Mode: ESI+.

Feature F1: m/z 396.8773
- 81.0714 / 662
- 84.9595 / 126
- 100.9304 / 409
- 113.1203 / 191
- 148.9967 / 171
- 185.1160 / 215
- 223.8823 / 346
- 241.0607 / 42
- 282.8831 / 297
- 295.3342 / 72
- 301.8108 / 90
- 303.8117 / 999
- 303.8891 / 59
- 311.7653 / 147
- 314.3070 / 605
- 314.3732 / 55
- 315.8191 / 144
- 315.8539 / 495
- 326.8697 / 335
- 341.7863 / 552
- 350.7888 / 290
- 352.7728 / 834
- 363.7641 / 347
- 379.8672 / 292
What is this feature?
Reads as inorganic or metal-containing ion. Eluted at 31 s.

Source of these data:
Organism: Homo sapiens
MS platform: 6540 Q-TOF LC/MS
Material: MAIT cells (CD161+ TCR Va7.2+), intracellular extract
Time: 16 h
Treatment: anti-CD3/CD28 antibodies
Study: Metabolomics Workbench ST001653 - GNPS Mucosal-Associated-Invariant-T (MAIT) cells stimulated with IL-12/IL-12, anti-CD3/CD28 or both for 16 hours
